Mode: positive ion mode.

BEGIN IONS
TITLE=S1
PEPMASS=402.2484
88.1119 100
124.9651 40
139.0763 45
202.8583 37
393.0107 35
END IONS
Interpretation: Best ion formula, uncertain: C20H36NO7+. Another ion of the same compound would help confirm this. The spectrum may be mixed. Observed at 27.2 min. Energy setting: 30.

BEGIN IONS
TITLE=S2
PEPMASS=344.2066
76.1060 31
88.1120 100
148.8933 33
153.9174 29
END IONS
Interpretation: Best ion formula, uncertain: C17H30NO6+. This scan alone may not settle the call. Confidence 0.85. Observed at 27.2 min. Energy setting: 30.
Peak formulas, by exact mass: 88.1120 = C5H14N+

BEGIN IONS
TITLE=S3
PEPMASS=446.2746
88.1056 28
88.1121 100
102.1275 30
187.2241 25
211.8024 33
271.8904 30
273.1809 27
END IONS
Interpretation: Best ion formula, uncertain: C22H40NO8+. Another ion of the same compound would help confirm this. Observed at 27.2 min. Energy setting: 30.

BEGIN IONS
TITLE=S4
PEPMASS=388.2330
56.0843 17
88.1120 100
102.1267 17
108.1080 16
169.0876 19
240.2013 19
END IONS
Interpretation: Best ion formula, uncertain: C19H34NO7+. This scan alone may not settle the call. Confidence 0.88. The spectrum may be mixed. Observed at 27.2 min. Energy setting: 30.
Peak formulas, by exact mass: 169.0876 = C12H11N+•; 102.1267 = C6H16N+; 88.1120 = C5H14N+

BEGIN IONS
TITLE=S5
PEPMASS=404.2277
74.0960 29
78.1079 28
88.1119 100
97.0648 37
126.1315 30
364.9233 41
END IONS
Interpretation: Best ion formula, uncertain: C19H34NO8+. Another ion of the same compound would help confirm this. Confidence 0.80. The spectrum may be mixed. Observed at 27.2 min. Energy setting: 30.
Peak formulas, by exact mass: 97.0648 = C6H9O+; 88.1119 = C5H14N+; 74.0960 = C4H12N+

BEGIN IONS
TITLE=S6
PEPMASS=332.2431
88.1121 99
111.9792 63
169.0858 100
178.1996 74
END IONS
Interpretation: Best ion formula, uncertain: C17H34NO5+. This scan alone may not settle the call. Confidence 0.88. The spectrum may be mixed. Observed at 27.2 min. Energy setting: 30.
Peak formulas, by exact mass: 169.0858 = C9H13O3+; 88.1121 = C5H14N+

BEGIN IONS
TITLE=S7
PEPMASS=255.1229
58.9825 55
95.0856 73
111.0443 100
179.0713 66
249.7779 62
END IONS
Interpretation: Best ion formula, uncertain: C13H19O5+. Another ion of the same compound would help confirm this. The spectrum may be mixed. Observed at 27.2 min. Energy setting: 30.

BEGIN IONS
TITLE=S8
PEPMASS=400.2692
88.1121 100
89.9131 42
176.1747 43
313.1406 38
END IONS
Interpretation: Best ion formula, uncertain: C21H38NO6+. This scan alone may not settle the call. Some main peaks are unassigned, so the spectrum may be mixed. The spectrum may be mixed. Observed at 27.2 min. Energy setting: 30.

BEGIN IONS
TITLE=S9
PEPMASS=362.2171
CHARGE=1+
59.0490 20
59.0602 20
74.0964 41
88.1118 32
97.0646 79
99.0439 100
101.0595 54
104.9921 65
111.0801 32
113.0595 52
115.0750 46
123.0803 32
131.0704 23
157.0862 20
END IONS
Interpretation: Best ion formula, uncertain: C17H32NO7+. Confidence 0.59. Observed at 27.2 min. Energy setting: 30.
Peak formulas, by exact mass: 157.0862 = C8H13O3+; 131.0704 = C6H11O3+; 123.0803 = C8H11O+; 115.0750 = C6H11O2+; 113.0595 = C6H9O2+; 111.0801 = C7H11O+; 101.0595 = C5H9O2+; 99.0439 = C5H7O2+; 97.0646 = C6H9O+; 59.0490 = C3H7O+

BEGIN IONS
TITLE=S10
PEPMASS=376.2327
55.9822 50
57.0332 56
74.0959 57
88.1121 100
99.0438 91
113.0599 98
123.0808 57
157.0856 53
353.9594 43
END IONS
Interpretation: Best ion formula, uncertain: C18H34NO7+. This scan alone may not settle the call. Confidence 0.89. Observed at 27.2 min. Energy setting: 30.
Peak formulas, by exact mass: 157.0856 = C8H13O3+; 123.0808 = C8H11O+; 113.0599 = C6H9O2+; 99.0438 = C5H7O2+; 88.1121 = C5H14N+; 74.0959 = C4H12N+; 57.0332 = C3H5O+

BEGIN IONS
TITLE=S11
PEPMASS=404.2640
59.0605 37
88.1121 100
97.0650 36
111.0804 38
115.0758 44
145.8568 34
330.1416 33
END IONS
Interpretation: Best ion formula, uncertain: C20H38NO7+. This scan alone may not settle the call. Confidence 0.83. Observed at 27.2 min. Energy setting: 30.
Peak formulas, by exact mass: 115.0758 = C6H11O2+; 111.0804 = C7H11O+; 97.0650 = C6H9O+; 88.1121 = C5H14N+

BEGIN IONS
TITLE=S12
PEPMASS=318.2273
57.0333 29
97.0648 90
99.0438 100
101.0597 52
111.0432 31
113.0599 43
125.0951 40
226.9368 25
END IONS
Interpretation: Best ion formula, uncertain: C16H32NO5+. Confidence 0.57. The spectrum may be mixed. Observed at 27.2 min. Energy setting: 30.
Peak formulas, by exact mass: 125.0951 = C8H13O+; 113.0599 = C6H9O2+; 111.0432 = C6H7O2+; 101.0597 = C5H9O2+; 99.0438 = C5H7O2+; 97.0648 = C6H9O+; 57.0333 = C3H5O+

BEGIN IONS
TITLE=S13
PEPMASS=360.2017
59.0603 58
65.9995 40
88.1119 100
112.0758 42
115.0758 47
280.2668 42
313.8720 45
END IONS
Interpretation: Best ion formula, uncertain: C17H30NO7+. This scan alone may not settle the call. Confidence 0.84. The spectrum may be mixed. Observed at 27.2 min. Energy setting: 30.
Peak formulas, by exact mass: 115.0758 = C6H11O2+; 112.0758 = C6H10NO+; 88.1119 = C5H14N+

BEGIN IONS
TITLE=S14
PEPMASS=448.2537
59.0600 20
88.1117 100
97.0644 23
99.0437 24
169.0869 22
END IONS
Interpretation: By mass alone: 99.0437 C5H7O2+, 97.0644 C6H9O+, 88.1117 C5H14N+, 59.0600 C2H7N2+. Formula: undetermined. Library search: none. The spectrum may be mixed. Observed at 27.2 min. Energy setting: 30.

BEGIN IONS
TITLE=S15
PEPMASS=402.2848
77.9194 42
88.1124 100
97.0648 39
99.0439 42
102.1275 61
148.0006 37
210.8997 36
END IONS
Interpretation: Best ion formula, uncertain: C21H40NO6+. Confidence 0.70. The spectrum may be mixed. Observed at 27.2 min. Energy setting: 30.
Peak formulas, by exact mass: 102.1275 = C6H16N+; 99.0439 = C5H7O2+; 97.0648 = C6H9O+; 88.1124 = C5H14N+

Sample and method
Sample origin: Caenorhabditis elegans
Acquired on: Thermo Orbitrap ID-X Tribrid
Run details: genotype: osm-8(dr170) ptr-23(dr180) double mutant; material: whole worms (day 1 adults); time: day 1 adult; medium: NGM plates with OP50, 51 mM NaCl; method: positive mode lipidomics, C18; sample source: C.Elegans tissue
Project: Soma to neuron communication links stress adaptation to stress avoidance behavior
